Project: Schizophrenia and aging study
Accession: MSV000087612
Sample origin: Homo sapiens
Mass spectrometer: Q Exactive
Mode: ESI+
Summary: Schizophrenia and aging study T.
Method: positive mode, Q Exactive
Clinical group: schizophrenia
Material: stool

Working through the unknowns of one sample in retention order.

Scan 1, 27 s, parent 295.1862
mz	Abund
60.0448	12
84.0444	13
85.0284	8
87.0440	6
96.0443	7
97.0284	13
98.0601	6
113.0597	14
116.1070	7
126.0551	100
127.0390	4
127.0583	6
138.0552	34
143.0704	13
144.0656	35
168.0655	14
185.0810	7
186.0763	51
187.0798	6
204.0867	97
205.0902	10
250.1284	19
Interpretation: C12H27N2O6+; most likely C12H23NO6 as [M+NH4]+. No structure assigned. Class: Organooxygen compounds. Estimated probability 0.90.
Assigned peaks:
- 60.0448: C2H6NO+
- 84.0444: C4H6NO+
- 85.0284: C4H5O2+
- 87.0440: C4H7O2+
- 96.0443: C5H6NO+
- 97.0284: C5H5O2+
- 98.0601: C5H8NO+
- 113.0597: C6H9O2+
- 116.1070: C6H14NO+
- 126.0551: C6H8NO2+
- 127.0390: C6H7O3+
- 138.0552: C7H8NO2+
- 143.0704: C7H11O3+
- 144.0656: C6H10NO3+
- 185.0810: C9H13O4+
- 250.1284: C10H20NO6+
Chance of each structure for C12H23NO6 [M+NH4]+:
- CCC(C)OC1OC(CO)C(O)C(O)C1NC(C)=O, p=0.09
- CCCCOC1OC(CO)C(O)C(O)C1NC(C)=O, p=0.09
- tert-Butyl 2-acetamido-2-deoxy-b-glucopyranoside, CC(=O)NC1C(OC(C)(C)C)OC(CO)C(O)C1O, p=0.09
- something else, p=0.73

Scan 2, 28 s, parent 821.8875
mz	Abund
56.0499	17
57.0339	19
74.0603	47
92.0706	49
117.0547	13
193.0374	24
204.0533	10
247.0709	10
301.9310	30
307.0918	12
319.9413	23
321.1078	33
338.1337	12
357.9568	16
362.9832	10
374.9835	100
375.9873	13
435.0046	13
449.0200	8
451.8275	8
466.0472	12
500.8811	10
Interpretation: Low-mass fragments fit 117.0547 C5H9O3+, 92.0706 C3H10NO2+, 74.0603 C3H8NO+, 57.0339 C3H5O+, 56.0499 C3H6N+.

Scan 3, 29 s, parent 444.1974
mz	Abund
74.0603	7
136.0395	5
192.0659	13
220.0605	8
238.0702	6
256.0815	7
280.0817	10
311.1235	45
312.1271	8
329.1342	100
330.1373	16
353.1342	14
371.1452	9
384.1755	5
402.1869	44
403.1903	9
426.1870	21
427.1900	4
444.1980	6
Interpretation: Candidate ion formulas, none certain: C19H30N3O9+ 0.76. If right, neutral C19H29N3O9, [M+H]+. If C19H30N3O9+: fragment formulas: 426.1870 C19H28N3O8+, 402.1869 C17H28N3O8+, 384.1755 C17H26N3O7+, 371.1452 C16H23N2O8+, 353.1342 C16H21N2O7+, 329.1342 C14H21N2O7+, 311.1235 C14H19N2O6+, 280.0817 C13H14NO6+, 256.0815 C11H14NO6+, 238.0702 C11H12NO5+, 220.0605 C11H10NO4+, 192.0659 C10H10NO3+, 136.0395 C7H6NO2+, 74.0603 C3H8NO+. Neutral losses: H2O to 426.1870, C2H2O to 402.1869, C3H9NO2 to 353.1342.
